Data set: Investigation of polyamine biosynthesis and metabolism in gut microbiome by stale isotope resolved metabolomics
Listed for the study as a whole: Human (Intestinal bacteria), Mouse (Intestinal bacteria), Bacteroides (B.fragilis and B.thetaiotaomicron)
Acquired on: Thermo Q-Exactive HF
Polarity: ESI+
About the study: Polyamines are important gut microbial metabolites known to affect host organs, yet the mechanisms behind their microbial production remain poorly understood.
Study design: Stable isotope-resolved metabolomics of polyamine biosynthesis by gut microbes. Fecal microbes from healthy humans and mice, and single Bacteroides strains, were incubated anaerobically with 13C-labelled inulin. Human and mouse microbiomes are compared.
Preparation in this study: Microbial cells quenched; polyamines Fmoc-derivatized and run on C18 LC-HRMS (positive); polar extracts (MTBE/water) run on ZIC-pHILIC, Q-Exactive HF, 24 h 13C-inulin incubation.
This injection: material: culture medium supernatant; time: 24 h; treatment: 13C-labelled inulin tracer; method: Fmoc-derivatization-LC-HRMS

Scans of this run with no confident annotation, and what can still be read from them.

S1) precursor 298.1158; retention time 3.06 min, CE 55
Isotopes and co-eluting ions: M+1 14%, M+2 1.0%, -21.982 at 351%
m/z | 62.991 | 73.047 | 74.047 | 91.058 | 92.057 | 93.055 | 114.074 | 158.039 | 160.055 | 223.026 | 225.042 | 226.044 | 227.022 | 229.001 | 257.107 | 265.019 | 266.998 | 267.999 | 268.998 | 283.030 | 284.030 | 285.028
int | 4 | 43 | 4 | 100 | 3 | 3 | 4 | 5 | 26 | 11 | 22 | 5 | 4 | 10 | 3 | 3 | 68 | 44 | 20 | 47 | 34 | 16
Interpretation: The ion is C14H17N3NaO3+. Another ion of the same compound would help confirm this. Much of the strong signal is not assigned to this ion.

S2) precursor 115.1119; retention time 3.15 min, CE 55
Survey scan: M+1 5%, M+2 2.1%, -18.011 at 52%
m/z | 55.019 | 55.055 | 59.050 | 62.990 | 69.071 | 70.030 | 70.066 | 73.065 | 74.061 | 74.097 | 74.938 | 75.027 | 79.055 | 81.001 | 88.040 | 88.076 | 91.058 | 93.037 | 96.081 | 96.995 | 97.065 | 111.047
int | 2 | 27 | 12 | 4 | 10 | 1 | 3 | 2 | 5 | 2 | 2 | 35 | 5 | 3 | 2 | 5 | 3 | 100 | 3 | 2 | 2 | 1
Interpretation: C7H15O+; most likely C7H14O as [M+H]+. No structure assigned. Much of the strong signal is not assigned to this ion.

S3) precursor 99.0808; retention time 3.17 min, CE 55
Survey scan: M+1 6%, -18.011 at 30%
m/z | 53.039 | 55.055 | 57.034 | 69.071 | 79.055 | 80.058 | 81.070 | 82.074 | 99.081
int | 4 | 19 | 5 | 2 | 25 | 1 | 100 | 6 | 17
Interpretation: Losses from the precursor: H2O to 81.070. By mass alone: 81.070 C6H9+. No confident formula. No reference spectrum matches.

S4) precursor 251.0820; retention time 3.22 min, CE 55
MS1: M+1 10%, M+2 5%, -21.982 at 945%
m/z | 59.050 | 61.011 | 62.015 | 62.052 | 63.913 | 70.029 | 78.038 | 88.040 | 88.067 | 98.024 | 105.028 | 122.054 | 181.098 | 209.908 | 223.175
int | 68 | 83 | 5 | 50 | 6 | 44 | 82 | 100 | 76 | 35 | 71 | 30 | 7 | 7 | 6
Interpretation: Tentatively cyclo(methionylpropyl), CSCCC1NC(=O)C2CCCN2C1=O or a related isomer (C10H16N2O2S, [M+Na]+). Another ion of the same compound would help confirm this. (p = 0.55).
Peak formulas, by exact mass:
  181.098 C9H13N2O2+ loss of CH3NaS
  98.024 C4H4NO2+ loss of C6H12NNaS
  88.040 C3H6NO2+ loss of C7H10NNaS
  78.038 C2H8NS+ loss of C8H8NNaO2
  70.029 C3H4NO+ loss of C7H12NNaOS
  61.011 C2H5S+ loss of C8H11N2NaO2
  59.050 C3H7O+ loss of C7H9N2NaOS

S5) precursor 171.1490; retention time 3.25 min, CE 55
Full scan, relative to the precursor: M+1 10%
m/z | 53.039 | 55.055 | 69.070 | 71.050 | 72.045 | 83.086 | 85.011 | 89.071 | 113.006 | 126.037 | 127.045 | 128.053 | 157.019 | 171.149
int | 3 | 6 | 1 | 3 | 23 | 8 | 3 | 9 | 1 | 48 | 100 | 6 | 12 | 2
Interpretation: C9H19N2O+; most likely C9H18N2O as [M+H]+. No structure assigned. Much of the strong signal is not assigned to this ion.

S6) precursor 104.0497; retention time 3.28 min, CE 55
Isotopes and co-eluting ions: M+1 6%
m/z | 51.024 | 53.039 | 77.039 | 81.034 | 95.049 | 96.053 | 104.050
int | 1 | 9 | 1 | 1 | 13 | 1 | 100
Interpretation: The ion is C7H6N+.

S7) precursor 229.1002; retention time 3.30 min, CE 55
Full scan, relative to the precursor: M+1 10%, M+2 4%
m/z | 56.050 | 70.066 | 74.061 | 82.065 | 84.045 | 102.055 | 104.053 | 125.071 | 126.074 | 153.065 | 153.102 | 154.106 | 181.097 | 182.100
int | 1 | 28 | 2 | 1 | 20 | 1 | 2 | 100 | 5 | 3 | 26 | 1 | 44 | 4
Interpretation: Tentatively cyclo(methionylpropyl), CSCCC1NC(=O)C2CCCN2C1=O or a related isomer (C10H16N2O2S, [M+H]+). (p = 0.58).
Peak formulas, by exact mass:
  181.097 C9H13N2O2+ loss of CH4S
  153.102 C8H13N2O+ loss of C2H4OS
  125.071 C6H9N2O+ loss of C4H8OS
  84.045 C4H6NO+ loss of C6H11NOS
  70.066 C4H8N+ loss of C6H9NO2S
Structure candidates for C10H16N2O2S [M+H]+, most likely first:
  cyclo(methionylpropyl), CSCCC1NC(=O)C2CCCN2C1=O 0.58
  other 0.42

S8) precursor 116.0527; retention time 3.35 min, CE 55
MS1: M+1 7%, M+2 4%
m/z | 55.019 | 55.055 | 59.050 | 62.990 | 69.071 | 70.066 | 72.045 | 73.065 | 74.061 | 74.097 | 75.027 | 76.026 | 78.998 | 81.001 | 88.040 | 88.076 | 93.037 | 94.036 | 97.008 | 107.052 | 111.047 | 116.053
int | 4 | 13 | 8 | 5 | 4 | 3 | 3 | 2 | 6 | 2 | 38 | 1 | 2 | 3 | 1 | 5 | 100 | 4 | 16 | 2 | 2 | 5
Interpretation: Ion formula probably C5H10NS+. Much of the strong signal is not assigned to this ion.
